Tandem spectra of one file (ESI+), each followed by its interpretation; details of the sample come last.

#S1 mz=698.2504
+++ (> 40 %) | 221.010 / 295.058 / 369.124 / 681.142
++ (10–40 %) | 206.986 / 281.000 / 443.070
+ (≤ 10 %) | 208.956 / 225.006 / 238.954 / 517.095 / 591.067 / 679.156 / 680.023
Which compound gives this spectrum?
Likely siloxane background ion. This scan alone may not settle the call. Confidence 0.93. Retention 3840 s.

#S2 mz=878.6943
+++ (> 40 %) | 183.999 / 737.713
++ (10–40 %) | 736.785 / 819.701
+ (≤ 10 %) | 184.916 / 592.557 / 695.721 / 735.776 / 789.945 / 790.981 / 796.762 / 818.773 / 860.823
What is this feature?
Best ion formula, uncertain: C52H97NO7P+. This ion alone may not settle the call. Retention 3839 s.

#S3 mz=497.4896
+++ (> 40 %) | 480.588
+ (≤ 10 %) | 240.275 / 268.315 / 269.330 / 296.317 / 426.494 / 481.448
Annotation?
Best ion formula, uncertain: C32H65O3+. This scan alone may not settle the call. Some main peaks are unassigned, so the spectrum may be mixed. Retention 3839 s.

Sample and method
Organism or sample type: Homo sapiens
MS platform: LTQ Orbitrap Velos
Sample metadata: treatment: mock infection; method: lipidomics, positive mode; material: Calu-3 2B4 cells; time: 7 hours
Study: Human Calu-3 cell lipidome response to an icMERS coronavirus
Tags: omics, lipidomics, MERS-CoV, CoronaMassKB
